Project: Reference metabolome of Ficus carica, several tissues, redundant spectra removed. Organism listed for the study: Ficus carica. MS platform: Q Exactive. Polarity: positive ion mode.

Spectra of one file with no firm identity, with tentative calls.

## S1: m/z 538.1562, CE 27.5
strong (>30%): 315.0499 [C16H11O7+]
medium (5-30%): 137.0235 [C7H5O3+]
weak (<5%): 55.0186 70.0659 84.0815 86.0971 95.0497 136.0759 141.0183 151.1120 163.0392 165.0184 174.0586 183.0293 213.0550 241.0496 316.0537 477.0999
-> Tentative composition C24H28NO13+. Estimated probability 0.79.

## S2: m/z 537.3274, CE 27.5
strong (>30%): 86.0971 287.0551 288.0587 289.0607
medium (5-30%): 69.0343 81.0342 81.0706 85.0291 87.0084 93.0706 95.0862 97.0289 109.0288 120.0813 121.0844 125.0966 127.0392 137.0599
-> Low-mass fragments fit 137.0599 C8H9O2+, 127.0392 C6H7O3+, 125.0966 C8H13O+, 120.0813 C8H10N+, 109.0288 C6H5O2+, 97.0289 C5H5O2+, 95.0862 C7H11+, 86.0971 C5H12N+. Commonly read as 120.0813 (phenylalanine immonium), 86.0971 (leucine or isoleucine immonium), though other structures fit.

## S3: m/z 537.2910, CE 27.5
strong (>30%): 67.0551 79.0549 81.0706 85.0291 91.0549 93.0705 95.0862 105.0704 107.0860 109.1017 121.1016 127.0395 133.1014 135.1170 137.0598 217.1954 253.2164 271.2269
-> Low-mass fragments fit 135.1170 C10H15+, 133.1014 C10H13+, 127.0395 C6H7O3+, 121.1016 C9H13+, 109.1017 C8H13+, 107.0860 C8H11+, 105.0704 C8H9+, 95.0862 C7H11+, 93.0705 C7H9+, 91.0549 C7H7+, 81.0706 C6H9+. Commonly read as 91.0549 (benzyl or tropylium), though other structures fit.

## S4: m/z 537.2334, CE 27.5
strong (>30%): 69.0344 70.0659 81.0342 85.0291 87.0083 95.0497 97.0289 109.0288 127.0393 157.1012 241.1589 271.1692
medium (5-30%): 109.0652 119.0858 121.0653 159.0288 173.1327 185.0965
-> Low-mass fragments fit 173.1327 C13H17+, 157.1012 C12H13+, 127.0393 C6H7O3+, 121.0653 C8H9O+, 119.0858 C9H11+, 109.0652 C7H9O+, 109.0288 C6H5O2+, 97.0289 C5H5O2+, 95.0497 C6H7O+, 87.0083 C3H3O3+, 85.0291 C4H5O2+.

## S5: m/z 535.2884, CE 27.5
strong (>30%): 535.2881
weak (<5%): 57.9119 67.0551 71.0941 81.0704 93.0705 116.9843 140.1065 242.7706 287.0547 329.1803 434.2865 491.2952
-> Low-mass fragments fit 93.0705 C7H9+, 81.0704 C6H9+.

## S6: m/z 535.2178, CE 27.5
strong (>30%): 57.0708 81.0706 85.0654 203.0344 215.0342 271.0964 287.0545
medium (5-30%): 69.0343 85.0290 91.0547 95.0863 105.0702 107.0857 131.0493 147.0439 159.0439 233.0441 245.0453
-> Low-mass fragments fit 107.0857 C8H11+, 105.0702 C8H9+, 91.0547 C7H7+, 85.0654 C5H9O+, 85.0290 C4H5O2+, 81.0706 C6H9+. Commonly read as 91.0547 (benzyl or tropylium), though other structures fit.

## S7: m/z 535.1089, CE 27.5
strong (>30%): 287.0552 [C15H11O6+]
medium (5-30%): 69.0343 [C4H5O+] 85.0292 [C4H5O2+] 97.0290 [C5H5O2+]
weak (<5%): 53.0394 81.0343 [C5H5O+] 87.0085 99.0446 105.0187 109.0288 121.0286 127.0392 145.0499 [C6H9O4+] 153.0185 [C7H5O4+] 165.0185 213.0552 258.0533 288.0579
-> [M+H]+ of C24H22O14; probably UNII-Y21Y84KXUM, O=C(O)CC(=O)OCC1OC(Oc2c(-c3ccc(O)cc3)oc3cc(O)cc(O)c3c2=O)C(O)C(O)C1O or a near isomer. Likely class: Flavonoids. Estimated probability 0.75.
Candidates for C24H22O14 [M+H]+, with the chance of each: UNII-Y21Y84KXUM, O=C(O)CC(=O)OCC1OC(Oc2c(-c3ccc(O)cc3)oc3cc(O)cc(O)c3c2=O)C(O)C(O)C1O (75%); something else (25%)

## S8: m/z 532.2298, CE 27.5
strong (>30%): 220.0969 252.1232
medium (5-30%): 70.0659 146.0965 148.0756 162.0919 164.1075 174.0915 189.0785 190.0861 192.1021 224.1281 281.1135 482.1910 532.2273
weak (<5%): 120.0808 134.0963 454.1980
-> Low-mass fragments fit 164.1075 C10H14NO+, 148.0756 C9H10NO+, 146.0965 C10H12N+.

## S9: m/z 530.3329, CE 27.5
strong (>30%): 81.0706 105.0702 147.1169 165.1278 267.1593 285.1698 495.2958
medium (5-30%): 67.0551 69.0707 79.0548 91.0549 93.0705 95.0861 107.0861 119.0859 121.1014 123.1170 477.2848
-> Losses from the precursor: H2O + NH3 to 495.2958. Low-mass fragments fit 165.1278 C11H17O+, 147.1169 C11H15+, 123.1170 C9H15+, 121.1014 C9H13+, 119.0859 C9H11+, 107.0861 C8H11+, 105.0702 C8H9+, 95.0861 C7H11+, 93.0705 C7H9+, 79.0548 C6H7+.

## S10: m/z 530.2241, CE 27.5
strong (>30%): 109.1017 [C8H13+] 137.0963 [C9H13O+] 165.0912 [C10H13O2+] 309.1337 [C16H21O6+]
medium (5-30%): 67.0551 [C5H7+] 70.0659 [C4H8N+] 81.0342 [C5H5O+] 81.0707 [C6H9+] 86.0970 [C5H12N+] 93.0706 [C7H9+] 95.0862 [C7H11+] 97.0288 [C5H5O2+] 109.0289 [C6H5O2+] 119.0857 [C9H11+] 127.0398 [C6H7O3+] 183.1023 [C10H15O3+] 201.1122 [C10H17O4+] 327.1436 [C16H23O7+]
-> Tentative composition C24H36NO12+. Estimated probability 0.51.

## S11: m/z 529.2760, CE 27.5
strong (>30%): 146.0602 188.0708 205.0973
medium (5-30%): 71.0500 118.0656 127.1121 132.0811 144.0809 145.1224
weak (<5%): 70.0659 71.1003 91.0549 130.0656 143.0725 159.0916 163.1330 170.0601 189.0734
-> Candidate ion formulas, none certain: C25H41N2O10+, score 0.73. Under C25H41N2O10+: main product ions: 205.0973 C11H13N2O2+, 188.0708 C11H10NO2+, 159.0916 C10H11N2+, 146.0602 C9H8NO+, 145.1224 C8H17O2+, 144.0809 C10H10N+, 132.0811 C9H10N+, 127.1121 C8H15O+, 118.0656 C8H8N+, 71.0500 C4H7O+.

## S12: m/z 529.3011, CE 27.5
strong (>30%): 67.0551 [C5H7+] 79.0549 [C6H7+] 81.0706 [C6H9+] 93.0704 [C7H9+] 95.0861 [C7H11+] 107.0860 [C8H11+] 109.1016 [C8H13+] 121.1014 [C9H13+] 261.2216 [C18H29O+] 353.2687 [C21H37O4+]
medium (5-30%): 91.0549 [C7H7+] 105.0704 [C8H9+] 119.0860 [C9H11+] 123.1171 [C9H15+] 131.0856 [C10H11+] 135.1171 [C10H15+] 243.2109 [C18H27+] 335.2587 [C21H35O3+]
-> Likely formula C27H44O10 ([M+H]+, ion C27H45O10+). Likely class: Fatty Acyls. Estimated probability 0.82.
Candidates for C27H44O10 [M+H]+, with the chance of each: CCC=CCC=CCC=CCCCCCCCC(=O)OCC(O)COC1OC(C(=O)O)C(O)C(O)C1O (in silico) (13%); something else (87%)

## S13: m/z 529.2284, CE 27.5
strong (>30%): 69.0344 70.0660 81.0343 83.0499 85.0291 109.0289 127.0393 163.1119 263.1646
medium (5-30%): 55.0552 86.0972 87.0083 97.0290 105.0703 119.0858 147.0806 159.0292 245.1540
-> Low-mass fragments fit 163.1119 C11H15O+, 159.0292 C6H7O5+, 127.0393 C6H7O3+, 119.0858 C9H11+, 109.0289 C6H5O2+, 105.0703 C8H9+, 97.0290 C5H5O2+, 87.0083 C3H3O3+.

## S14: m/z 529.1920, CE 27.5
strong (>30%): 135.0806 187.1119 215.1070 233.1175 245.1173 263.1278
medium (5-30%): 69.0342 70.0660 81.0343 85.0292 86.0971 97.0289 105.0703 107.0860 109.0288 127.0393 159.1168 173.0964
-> Low-mass fragments fit 159.1168 C12H15+, 135.0806 C9H11O+, 127.0393 C6H7O3+, 109.0288 C6H5O2+, 107.0860 C8H11+, 105.0703 C8H9+, 97.0289 C5H5O2+.

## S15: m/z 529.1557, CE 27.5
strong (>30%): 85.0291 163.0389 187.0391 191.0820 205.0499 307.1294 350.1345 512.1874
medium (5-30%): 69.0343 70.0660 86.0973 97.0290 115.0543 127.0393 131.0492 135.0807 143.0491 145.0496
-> Losses from the precursor: C12H20O10 to 205.0499. Low-mass fragments fit 145.0496 C6H9O4+, 143.0491 C10H7O+, 135.0807 C9H11O+, 127.0393 C6H7O3+, 115.0543 C9H7+, 97.0290 C5H5O2+.

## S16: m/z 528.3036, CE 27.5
strong (>30%): 70.0660 [C4H8N+] 72.0816 [C4H10N+] 86.0607 [C4H8NO+] 185.1287 [C9H17N2O2+] 429.2351 [C19H33N4O7+]
medium (5-30%): 98.0606 [C5H8NO+] 114.0554 [C5H8NO2+] 169.1338 [C9H17N2O+] 197.1286 [C10H17N2O2+] 213.1237 [C10H17N2O3+] 332.1819 [C14H26N3O6+] 409.2453 [C20H33N4O5+] 528.3033 [C24H42N5O8+ precursor]
weak (<5%): 55.0551 68.0502 [C4H6N+] 126.0553 [C6H8NO2+] 142.0502 310.1756
-> Tentative composition C24H42N5O8+. Estimated probability 0.59.

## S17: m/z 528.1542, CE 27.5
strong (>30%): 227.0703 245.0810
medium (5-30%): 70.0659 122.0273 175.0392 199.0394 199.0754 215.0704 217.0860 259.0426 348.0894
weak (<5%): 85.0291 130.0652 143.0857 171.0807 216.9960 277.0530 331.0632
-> Candidate ion formulas, none certain: C23H30NO11S+, score 0.17.

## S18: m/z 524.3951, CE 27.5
strong (>30%): 67.0551 [C5H7+] 81.0706 [C6H9+] 109.1016 [C8H13+] 229.1435 [C12H21O4+] 335.2583 [C21H35O3+] 489.3580 [C30H49O5+]
medium (5-30%): 55.0551 [C4H7+] 57.0344 [C3H5O+] 79.0550 [C6H7+] 91.0548 [C7H7+] 93.0705 [C7H9+] 95.0861 [C7H11+] 105.0703 [C8H9+] 107.0862 [C8H11+] 119.0860 [C9H11+] 121.1015 [C9H13+] 173.1178 [C9H17O3+] 261.2218 [C18H29O+]
-> Tentative composition C30H54NO6+.

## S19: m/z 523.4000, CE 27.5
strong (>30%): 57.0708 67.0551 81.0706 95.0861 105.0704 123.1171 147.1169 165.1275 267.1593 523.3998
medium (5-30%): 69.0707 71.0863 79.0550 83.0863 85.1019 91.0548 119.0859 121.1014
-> Low-mass fragments fit 165.1275 C11H17O+, 147.1169 C11H15+, 123.1171 C9H15+, 121.1014 C9H13+, 119.0859 C9H11+, 105.0704 C8H9+, 95.0861 C7H11+, 91.0548 C7H7+. Commonly read as 91.0548 (benzyl or tropylium), though other structures fit.

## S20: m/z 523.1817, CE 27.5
strong (>30%): 137.0963 [C9H13O+] 165.0913 [C10H13O2+] 179.0341 [C9H7O4+]
medium (5-30%): 67.0551 [C5H7+] 70.0660 81.0343 [C5H5O+] 81.0706 [C6H9+] 95.0861 [C7H11+] 109.0290 [C6H5O2+] 109.1017 [C8H13+] 123.0444 [C7H7O2+] 127.0391 [C6H7O3+] 133.0286 [C8H5O2+] 309.1342 [C16H21O6+] 327.1437 [C16H23O7+]
weak (<5%): 69.0344 [C4H5O+] 95.0502 [C6H7O+] 151.0396 [C8H7O3+]
-> Likely formula C25H30O12 ([M+H]+, ion C25H31O12+). Estimated probability 0.85.

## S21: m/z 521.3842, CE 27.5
strong (>30%): 55.0552 [C4H7+] 67.0551 [C5H7+] 69.0707 [C5H9+] 81.0706 [C6H9+] 83.0863 [C6H11+] 97.1018 [C7H13+] 105.0704 [C8H9+] 119.0859 [C9H11+] 123.1171 [C9H15+] 147.1170 [C11H15+] 165.1277 [C11H17O+] 267.1594 [C15H23O4+] 521.3829 [C31H53O6+ precursor]
medium (5-30%): 79.0550 [C6H7+] 91.0548 [C7H7+] 93.0705 [C7H9+] 95.0861 [C7H11+] 121.1015 [C9H13+]
-> Tentative composition C31H53O6+. Estimated probability 0.78.

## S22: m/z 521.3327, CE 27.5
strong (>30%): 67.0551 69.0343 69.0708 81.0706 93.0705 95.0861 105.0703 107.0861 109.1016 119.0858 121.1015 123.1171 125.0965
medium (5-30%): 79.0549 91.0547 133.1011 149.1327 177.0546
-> Low-mass fragments fit 149.1327 C11H17+, 133.1011 C10H13+, 125.0965 C8H13O+, 123.1171 C9H15+, 121.1015 C9H13+, 119.0858 C9H11+, 109.1016 C8H13+, 107.0861 C8H11+, 105.0703 C8H9+, 95.0861 C7H11+, 93.0705 C7H9+, 91.0547 C7H7+. Commonly read as 91.0547 (benzyl or tropylium), though other structures fit.

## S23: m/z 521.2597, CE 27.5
strong (>30%): 125.0963 [C8H13O+]
medium (5-30%): 69.0343 [C4H5O+] 85.0655 [C5H9O+] 237.1848 [C15H25O2+] 255.1956 [C15H27O3+] 273.2063 [C15H29O4+]
weak (<5%): 55.0187 55.0551 69.0706 81.0707 [C6H9+] 85.0291 86.0970 93.0704 95.0861 105.0703 107.0860 [C8H11+] 111.0808 120.0811
-> Tentative composition C24H41O12+. Estimated probability 0.81.

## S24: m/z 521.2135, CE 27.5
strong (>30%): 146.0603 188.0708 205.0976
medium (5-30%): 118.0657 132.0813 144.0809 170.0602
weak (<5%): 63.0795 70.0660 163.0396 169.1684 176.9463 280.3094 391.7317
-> Candidate ion formulas, none certain: C25H33N2O10+, score 0.56. Under C25H33N2O10+: fragments: 205.0976 C11H13N2O2+, 188.0708 C11H10NO2+, 170.0602 C11H8NO+, 146.0603 C9H8NO+, 144.0809 C10H10N+, 132.0813 C9H10N+, 118.0657 C8H8N+, 70.0660 C4H8N+.

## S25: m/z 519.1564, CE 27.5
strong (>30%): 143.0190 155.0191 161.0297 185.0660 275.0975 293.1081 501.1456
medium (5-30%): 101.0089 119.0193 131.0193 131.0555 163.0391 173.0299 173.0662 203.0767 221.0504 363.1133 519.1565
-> Losses from the precursor: H2O to 501.1456.
